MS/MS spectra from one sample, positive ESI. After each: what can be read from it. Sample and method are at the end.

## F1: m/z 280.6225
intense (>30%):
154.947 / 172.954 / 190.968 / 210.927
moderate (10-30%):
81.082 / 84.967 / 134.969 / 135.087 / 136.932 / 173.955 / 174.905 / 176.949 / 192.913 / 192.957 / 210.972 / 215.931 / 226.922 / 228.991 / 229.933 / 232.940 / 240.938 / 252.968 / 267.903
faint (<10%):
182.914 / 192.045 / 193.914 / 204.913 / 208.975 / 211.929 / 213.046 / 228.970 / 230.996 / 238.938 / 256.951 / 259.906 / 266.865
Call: Likely inorganic or metal-containing ion. This scan alone may not settle the call. Confidence 0.56. Elutes at 6.4 min.

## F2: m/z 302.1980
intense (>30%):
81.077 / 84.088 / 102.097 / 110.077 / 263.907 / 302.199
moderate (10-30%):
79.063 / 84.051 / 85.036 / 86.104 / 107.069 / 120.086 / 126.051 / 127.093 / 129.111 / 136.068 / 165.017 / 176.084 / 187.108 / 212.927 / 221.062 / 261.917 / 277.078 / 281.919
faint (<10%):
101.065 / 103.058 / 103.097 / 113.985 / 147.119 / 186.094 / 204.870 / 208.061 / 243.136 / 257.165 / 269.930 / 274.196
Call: Not annotated. Elutes at 2.3 min.

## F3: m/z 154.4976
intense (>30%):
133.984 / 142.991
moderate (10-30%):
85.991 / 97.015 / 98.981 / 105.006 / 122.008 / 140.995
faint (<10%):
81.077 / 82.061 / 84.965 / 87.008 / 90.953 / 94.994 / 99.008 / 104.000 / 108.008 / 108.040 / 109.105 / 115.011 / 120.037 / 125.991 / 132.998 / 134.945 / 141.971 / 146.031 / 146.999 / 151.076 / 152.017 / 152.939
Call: No confident match or formula. Elutes at 2.1 min.

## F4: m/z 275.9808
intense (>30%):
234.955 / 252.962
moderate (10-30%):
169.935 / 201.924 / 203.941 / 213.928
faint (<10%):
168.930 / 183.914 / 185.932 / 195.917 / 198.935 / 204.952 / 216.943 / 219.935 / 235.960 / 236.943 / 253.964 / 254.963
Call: Likely inorganic or metal-containing ion. Confidence 0.80. Elutes at 6.9 min.

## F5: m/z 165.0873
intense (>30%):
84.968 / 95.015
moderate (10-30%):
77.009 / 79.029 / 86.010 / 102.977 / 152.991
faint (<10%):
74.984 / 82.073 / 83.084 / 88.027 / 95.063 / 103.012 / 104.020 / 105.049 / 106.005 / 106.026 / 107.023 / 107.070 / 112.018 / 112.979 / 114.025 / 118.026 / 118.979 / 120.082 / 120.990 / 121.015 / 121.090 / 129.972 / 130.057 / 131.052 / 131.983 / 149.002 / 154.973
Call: No annotation. Elutes at 3.1 min.

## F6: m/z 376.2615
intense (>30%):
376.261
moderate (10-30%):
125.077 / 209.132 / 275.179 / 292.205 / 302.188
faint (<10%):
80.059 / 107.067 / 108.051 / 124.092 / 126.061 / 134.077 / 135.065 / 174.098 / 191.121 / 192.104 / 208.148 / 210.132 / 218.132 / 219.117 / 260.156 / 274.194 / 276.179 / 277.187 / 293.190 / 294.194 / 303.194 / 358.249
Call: Tentatively CC(C)(C)C(=O)Nc1cc(NC(=O)C(C)(C)C)cc(NC(=O)C(C)(C)C)c1 (C21H33N3O3, [M+H]+). Confidence 0.68. Elutes at 3.3 min.
Peaks:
- 275.179 C16H23N2O2+ (loss of C5H11NO)
- 302.188 C17H24N3O2+ (loss of C4H10O)
- 358.249 C21H32N3O2+ (loss of H2O)
- 376.261 C21H34N3O3+ (precursor)
Possible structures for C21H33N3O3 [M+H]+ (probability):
- CC(C)(C)C(=O)Nc1cc(NC(=O)C(C)(C)C)cc(NC(=O)C(C)(C)C)c1 (0.68)
- none of these (0.32)

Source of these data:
Instrument: impact
Preparation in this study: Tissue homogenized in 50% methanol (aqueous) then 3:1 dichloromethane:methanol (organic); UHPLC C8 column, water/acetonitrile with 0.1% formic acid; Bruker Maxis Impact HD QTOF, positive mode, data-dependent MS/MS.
Run type: pooled QC
Method: aqueous extract, LC-MS positive
Dataset: Leishmania major ear infection Apr 2017
Accession: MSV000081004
